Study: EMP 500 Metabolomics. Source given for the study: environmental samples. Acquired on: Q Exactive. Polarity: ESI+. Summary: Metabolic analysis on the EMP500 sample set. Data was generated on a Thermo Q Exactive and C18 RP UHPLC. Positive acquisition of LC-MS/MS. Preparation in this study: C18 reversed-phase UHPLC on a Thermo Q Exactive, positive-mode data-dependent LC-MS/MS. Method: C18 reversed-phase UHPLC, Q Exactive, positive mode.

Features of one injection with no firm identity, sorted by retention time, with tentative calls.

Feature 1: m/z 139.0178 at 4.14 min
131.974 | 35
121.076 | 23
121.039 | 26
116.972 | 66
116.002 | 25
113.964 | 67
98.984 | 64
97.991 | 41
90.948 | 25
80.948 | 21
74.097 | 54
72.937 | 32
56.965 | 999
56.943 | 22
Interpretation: Likely inorganic or metal-containing ion.

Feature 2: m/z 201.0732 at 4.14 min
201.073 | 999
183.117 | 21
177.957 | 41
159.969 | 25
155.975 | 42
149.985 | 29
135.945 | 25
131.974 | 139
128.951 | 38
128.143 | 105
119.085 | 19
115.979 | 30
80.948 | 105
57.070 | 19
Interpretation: Likely inorganic or metal-containing ion.

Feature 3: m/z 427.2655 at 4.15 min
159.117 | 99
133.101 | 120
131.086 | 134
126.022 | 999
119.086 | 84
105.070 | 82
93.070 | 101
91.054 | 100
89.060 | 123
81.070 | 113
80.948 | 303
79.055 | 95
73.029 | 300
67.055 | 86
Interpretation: By mass alone: 159.117 C12H15+, 133.101 C10H13+, 131.086 C10H11+, 119.086 C9H11+, 105.070 C8H9+, 93.070 C7H9+, 91.054 C7H7+, 89.060 C4H9O2+, 81.070 C6H9+, 79.055 C6H7+, 73.029 C3H5O2+, 67.055 C5H7+.

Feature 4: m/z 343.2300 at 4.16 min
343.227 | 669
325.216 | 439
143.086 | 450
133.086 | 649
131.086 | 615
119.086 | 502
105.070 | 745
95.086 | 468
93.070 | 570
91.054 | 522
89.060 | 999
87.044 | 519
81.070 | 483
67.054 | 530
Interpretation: By mass alone: 143.086 C11H11+, 133.086 C6H13O3+, 131.086 C10H11+, 119.086 C9H11+, 105.070 C8H9+, 95.086 C7H11+, 93.070 C7H9+, 91.054 C7H7+, 89.060 C4H9O2+, 87.044 C4H7O2+, 81.070 C6H9+, 67.054 C5H7+.

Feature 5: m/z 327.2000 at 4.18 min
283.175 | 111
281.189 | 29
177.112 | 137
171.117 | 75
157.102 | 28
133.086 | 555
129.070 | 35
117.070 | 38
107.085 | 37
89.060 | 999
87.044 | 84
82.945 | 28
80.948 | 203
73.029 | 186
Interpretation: [M+H]+ of C14H30O8, probably heptaethylene glycol, OCCOCCOCCOCCOCCOCCOCCO.
Possible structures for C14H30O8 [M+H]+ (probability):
  heptaethylene glycol, OCCOCCOCCOCCOCCOCCOCCO, p=0.71
  not listed, p=0.29
Peak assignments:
  m/z 73.029 C3H5O2+
  m/z 87.044 C4H7O2+
  m/z 89.060 C4H9O2+ (piece *CCOCCO)
  m/z 133.086 C6H13O3+ (piece *CCOCCOCCO)
  m/z 171.117 C13H15+
  m/z 177.112 C8H17O4+ (piece *CCOCCOCCOCCO)
  m/z 283.175 C12H27O7+

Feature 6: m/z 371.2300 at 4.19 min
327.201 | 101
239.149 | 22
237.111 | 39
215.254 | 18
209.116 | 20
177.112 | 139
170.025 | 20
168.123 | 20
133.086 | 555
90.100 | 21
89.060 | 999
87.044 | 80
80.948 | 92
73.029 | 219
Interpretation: [M+H]+ of C16H34O9; probably Octaethylene glycol, OCCOCCOCCOCCOCCOCCOCCOCCO or a near isomer.
Possible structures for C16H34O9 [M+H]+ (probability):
  Octaethylene glycol, OCCOCCOCCOCCOCCOCCOCCOCCO, p=0.46
  not listed, p=0.54
Peak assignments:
  m/z 73.029 C3H5O2+
  m/z 87.044 C4H7O2+
  m/z 89.060 C4H9O2+
  m/z 133.086 C6H13O3+
  m/z 177.112 C8H17O4+
  m/z 327.201 C14H31O8+

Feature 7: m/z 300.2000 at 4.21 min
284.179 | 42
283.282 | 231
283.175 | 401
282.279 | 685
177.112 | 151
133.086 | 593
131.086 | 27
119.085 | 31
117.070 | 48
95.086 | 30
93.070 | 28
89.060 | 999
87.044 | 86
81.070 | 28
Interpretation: [M+NH4]+ of C12H26O7, probably Hexaethylene glycol, OCCOCCOCCOCCOCCOCCO.
Possible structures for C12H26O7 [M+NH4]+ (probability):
  Hexaethylene glycol, OCCOCCOCCOCCOCCOCCO, p=0.72
  not listed, p=0.28
Peak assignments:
  m/z 87.044 C4H7O2+
  m/z 89.060 C4H9O2+ (piece *CCOCCO)
  m/z 117.070 C9H9+
  m/z 133.086 C6H13O3+ (piece *CCOCCOCCO)
  m/z 283.175 C12H27O7+

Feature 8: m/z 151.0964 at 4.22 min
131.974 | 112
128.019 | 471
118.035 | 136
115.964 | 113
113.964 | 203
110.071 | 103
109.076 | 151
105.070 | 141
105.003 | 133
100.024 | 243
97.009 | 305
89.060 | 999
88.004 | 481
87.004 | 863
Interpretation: [M+H]+ of C6H14O4, probably Triethylene glycol, OCCOCCOCCO. Much of the strong signal is not assigned to this ion.

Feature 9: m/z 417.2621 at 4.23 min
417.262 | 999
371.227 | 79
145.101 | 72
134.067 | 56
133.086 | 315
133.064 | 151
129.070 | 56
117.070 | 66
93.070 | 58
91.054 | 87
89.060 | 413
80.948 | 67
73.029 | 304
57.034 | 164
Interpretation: The ion is C25H37O5+. A better scan would help confirm this.
Peak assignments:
  m/z 57.034 C3H5O+
  m/z 73.029 C3H5O2+
  m/z 91.054 C7H7+
  m/z 93.070 C7H9+
  m/z 117.070 C9H9+
  m/z 129.070 C10H9+
  m/z 133.064 C9H9O+
  m/z 145.101 C11H13+
  m/z 417.262 C25H37O5+ precursor

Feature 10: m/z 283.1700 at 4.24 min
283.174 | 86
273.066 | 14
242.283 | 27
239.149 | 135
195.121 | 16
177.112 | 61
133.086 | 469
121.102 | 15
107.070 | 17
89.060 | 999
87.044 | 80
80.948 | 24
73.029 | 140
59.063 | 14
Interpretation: By mass alone: 133.086 C6H13O3+, 89.060 C4H9O2+, 87.044 C4H7O2+, 73.029 C3H5O2+.

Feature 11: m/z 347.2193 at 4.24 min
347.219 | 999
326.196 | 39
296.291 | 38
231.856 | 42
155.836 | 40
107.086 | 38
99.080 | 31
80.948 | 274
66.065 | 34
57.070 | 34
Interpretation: The ion is C19H32NaO4+. This ion alone may not settle the call.

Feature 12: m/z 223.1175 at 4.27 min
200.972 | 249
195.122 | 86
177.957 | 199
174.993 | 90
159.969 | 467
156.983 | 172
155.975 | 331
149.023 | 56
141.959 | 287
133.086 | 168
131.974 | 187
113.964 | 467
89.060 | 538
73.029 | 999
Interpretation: Tentatively 2-[2-[2-(2-hydroxyethoxy)ethoxy]ethoxy]ethyl formate, O=COCCOCCOCCOCCO (C9H18O6, [M+H]+). Much of the strong signal is not assigned to this ion.

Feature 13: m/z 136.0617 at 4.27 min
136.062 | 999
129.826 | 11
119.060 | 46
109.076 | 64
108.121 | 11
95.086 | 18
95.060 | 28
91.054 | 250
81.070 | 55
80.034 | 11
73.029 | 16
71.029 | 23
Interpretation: Ion formula probably C5H6N5+.

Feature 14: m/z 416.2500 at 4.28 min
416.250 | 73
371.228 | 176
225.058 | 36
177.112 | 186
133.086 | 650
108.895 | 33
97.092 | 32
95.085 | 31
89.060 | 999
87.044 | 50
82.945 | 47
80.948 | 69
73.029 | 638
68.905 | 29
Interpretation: Likely formula C17H34O10 ([M+NH4]+, ion C17H38NO10+).
Possible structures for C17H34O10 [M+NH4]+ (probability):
  O=COCCOCCOCCOCCOCCOCCOCCOCCO (in silico), p=0.21
  not listed, p=0.79
Peak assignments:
  m/z 73.029 C3H5O2+
  m/z 87.044 C4H7O2+
  m/z 89.060 C4H9O2+
  m/z 133.086 C6H13O3+
  m/z 177.112 C8H17O4+
  m/z 371.228 C16H35O9+
  m/z 416.250 C17H38NO10+ precursor

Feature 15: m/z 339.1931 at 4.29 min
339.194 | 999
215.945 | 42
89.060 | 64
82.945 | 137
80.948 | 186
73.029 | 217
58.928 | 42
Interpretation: The ion is C20H28NaO3+. A better scan would help confirm this.

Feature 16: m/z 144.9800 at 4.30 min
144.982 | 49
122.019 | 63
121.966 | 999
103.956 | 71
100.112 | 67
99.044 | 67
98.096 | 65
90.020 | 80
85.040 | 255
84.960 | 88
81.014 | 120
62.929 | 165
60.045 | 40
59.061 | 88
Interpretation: Unassigned.

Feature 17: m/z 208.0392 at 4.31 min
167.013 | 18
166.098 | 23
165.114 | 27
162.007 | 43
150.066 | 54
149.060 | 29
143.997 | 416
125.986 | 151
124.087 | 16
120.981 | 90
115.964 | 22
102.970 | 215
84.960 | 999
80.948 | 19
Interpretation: Probably not a sample metabolite as such: calcium adduct ion, CaC7H10N3O2+.

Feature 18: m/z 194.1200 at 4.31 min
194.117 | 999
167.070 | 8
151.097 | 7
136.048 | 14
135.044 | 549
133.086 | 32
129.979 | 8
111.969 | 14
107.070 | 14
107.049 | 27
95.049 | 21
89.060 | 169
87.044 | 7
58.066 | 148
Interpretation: Likely formula C11H15NO2 ([M+H]+, ion C11H16NO2+).
Possible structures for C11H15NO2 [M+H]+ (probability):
  Butyl 4-aminobenzoate, CCCCOC(=O)c1ccc(N)cc1, p=0.20
  pentyl pyridine-4-carboxylate, CCCCCOC(=O)c1ccncc1, p=0.04
  not listed, p=0.76
Peak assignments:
  m/z 58.066 C3H8N+
  m/z 107.049 C7H7O+
  m/z 135.044 C8H7O2+
  m/z 194.117 C11H16NO2+ precursor

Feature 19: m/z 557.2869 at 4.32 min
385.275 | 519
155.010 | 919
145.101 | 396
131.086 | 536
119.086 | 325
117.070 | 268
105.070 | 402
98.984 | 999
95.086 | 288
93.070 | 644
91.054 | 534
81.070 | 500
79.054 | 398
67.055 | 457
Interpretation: Tentatively the lipid LPG 22:6 (C28H45O9P, [M+H]+).
Peak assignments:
  m/z 67.055 C5H7+
  m/z 79.054 C6H7+
  m/z 81.070 C6H9+
  m/z 91.054 C7H7+
  m/z 93.070 C7H9+
  m/z 95.086 C7H11+
  m/z 98.984 H4O4P+
  m/z 105.070 C8H9+
  m/z 117.070 C9H9+
  m/z 119.086 C9H11+
  m/z 131.086 C10H11+
  m/z 145.101 C11H13+
  m/z 155.010 C3H8O5P+
  m/z 385.275 C25H37O3+

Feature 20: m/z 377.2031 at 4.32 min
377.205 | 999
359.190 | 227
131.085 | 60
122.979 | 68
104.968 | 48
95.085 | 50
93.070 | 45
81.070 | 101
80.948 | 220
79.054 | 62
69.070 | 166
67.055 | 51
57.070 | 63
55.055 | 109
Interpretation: By mass alone: 131.085 C10H11+, 95.085 C7H11+, 93.070 C7H9+, 81.070 C6H9+, 79.054 C6H7+, 69.070 C5H9+, 67.055 C5H7+, 57.070 C4H9+, 55.055 C4H7+.

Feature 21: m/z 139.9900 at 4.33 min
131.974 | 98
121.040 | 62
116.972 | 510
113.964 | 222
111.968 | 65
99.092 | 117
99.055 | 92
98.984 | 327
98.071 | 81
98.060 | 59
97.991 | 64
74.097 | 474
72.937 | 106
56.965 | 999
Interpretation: Likely inorganic or metal-containing ion. A better scan would help confirm this.

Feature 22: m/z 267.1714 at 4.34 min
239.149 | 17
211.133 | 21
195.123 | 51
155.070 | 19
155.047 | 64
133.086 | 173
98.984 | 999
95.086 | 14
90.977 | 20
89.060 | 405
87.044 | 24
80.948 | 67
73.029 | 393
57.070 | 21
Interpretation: Candidate ion formulas, none certain: C12H28O4P+ 0.67. If right, neutral C12H27O4P, [M+H]+. Under C12H28O4P+: peaks explained: 155.047 C4H12O4P+, 98.984 H4O4P+.

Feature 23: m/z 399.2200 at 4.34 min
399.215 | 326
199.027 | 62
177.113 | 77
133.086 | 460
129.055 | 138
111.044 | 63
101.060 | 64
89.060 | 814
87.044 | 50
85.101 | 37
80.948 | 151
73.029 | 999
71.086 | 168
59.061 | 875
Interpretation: Likely formula C17H34O10 ([M+H]+, ion C17H35O10+).
Possible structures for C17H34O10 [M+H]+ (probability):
  O=COCCOCCOCCOCCOCCOCCOCCOCCO (in silico), p=0.17
  O=C(O)CCOCCOCCOCCOCCOCCOCCOCCO, p=0.15
  not listed, p=0.68
Peak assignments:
  m/z 71.086 C5H11+
  m/z 73.029 C3H5O2+
  m/z 87.044 C4H7O2+
  m/z 89.060 C4H9O2+
  m/z 101.060 C5H9O2+
  m/z 111.044 C6H7O2+
  m/z 129.055 C6H9O3+
  m/z 133.086 C6H13O3+
  m/z 177.113 C8H17O4+

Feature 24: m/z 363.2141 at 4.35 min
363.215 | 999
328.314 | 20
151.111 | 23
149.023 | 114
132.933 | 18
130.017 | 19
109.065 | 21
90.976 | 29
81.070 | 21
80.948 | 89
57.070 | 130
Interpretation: Likely formula C19H32O5 ([M+Na]+, ion C19H32NaO5+). A better scan would help confirm this.
Peak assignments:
  m/z 57.070 C4H9+
  m/z 81.070 C6H9+
  m/z 109.065 C7H9O+
  m/z 149.023 C8H5O3+
  m/z 151.111 C10H15O+
  m/z 363.215 C19H32NaO5+ precursor

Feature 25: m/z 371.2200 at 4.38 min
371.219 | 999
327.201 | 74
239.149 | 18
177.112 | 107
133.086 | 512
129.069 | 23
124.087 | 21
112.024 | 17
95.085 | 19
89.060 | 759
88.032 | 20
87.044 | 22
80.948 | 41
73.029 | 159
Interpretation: By mass alone: 133.086 C6H13O3+, 89.060 C4H9O2+, 73.029 C3H5O2+. Candidate ion formulas, none certain: C16H36O7P+ 0.18.

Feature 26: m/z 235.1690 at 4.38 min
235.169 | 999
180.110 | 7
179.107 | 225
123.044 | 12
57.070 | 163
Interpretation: [M+H]+ of C15H22O2, probably 3,5-Ditert-butyl-4-hydroxybenzaldehyde, CC(C)(C)c1cc(C=O)cc(C(C)(C)C)c1O.
Possible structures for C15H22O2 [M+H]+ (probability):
  3,5-Ditert-butyl-4-hydroxybenzaldehyde, CC(C)(C)c1cc(C=O)cc(C(C)(C)C)c1O, p=0.88
  3,5-Di-tert-butylsalicylaldehyde, CC(C)(C)c1cc(C=O)c(O)c(C(C)(C)C)c1, p=0.06
  not listed, p=0.06
Peak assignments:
  m/z 57.070 C4H9+ (piece *C(C)(C)C)
  m/z 123.044 C7H7O2+
  m/z 179.107 C11H15O2+ (piece *c1cc(C=O)cc(C(C)(C)C)c1O)
  m/z 235.169 C15H23O2+ precursor

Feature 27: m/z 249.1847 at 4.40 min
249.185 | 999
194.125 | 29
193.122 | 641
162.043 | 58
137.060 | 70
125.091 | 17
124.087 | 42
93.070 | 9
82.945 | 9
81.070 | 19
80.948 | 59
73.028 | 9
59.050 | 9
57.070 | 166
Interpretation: [M+H]+ of C16H24O2, probably 3',5'-Bis(tert-butyl)-4'-hydroxyacetophenone, CC(=O)c1cc(C(C)(C)C)c(O)c(C(C)(C)C)c1.
Possible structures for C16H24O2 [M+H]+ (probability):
  3',5'-Bis(tert-butyl)-4'-hydroxyacetophenone, CC(=O)c1cc(C(C)(C)C)c(O)c(C(C)(C)C)c1, p=0.74
  1-(3,5-ditert-butyl-2-hydroxyphenyl)ethanone, CC(=O)c1cc(C(C)(C)C)cc(C(C)(C)C)c1O, p=0.03
  7-tert-butyl-2,2,8-trimethyl-3,4-dihydrochromen-6-ol, Cc1c2c(cc(O)c1C(C)(C)C)CCC(C)(C)O2, p=0.03
  not listed, p=0.20
Peak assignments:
  m/z 57.070 C4H9+ (piece *C(C)(C)C)
  m/z 137.060 C8H9O2+
  m/z 193.122 C12H17O2+ (piece *c1cc(C(C)=O)cc(C(C)(C)C)c1O)
  m/z 249.185 C16H25O2+ precursor

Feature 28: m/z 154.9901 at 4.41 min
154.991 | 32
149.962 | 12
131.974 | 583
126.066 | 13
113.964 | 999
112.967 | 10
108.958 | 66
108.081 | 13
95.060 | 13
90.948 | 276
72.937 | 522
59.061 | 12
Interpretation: Likely inorganic or metal-containing ion.

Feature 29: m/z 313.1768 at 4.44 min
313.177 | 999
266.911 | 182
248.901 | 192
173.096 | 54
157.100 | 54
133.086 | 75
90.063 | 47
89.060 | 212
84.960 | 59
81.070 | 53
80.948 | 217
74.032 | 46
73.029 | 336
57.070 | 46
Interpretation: By mass alone: 157.100 C12H13+, 133.086 C6H13O3+, 89.060 C4H9O2+, 81.070 C6H9+, 73.029 C3H5O2+, 57.070 C4H9+.
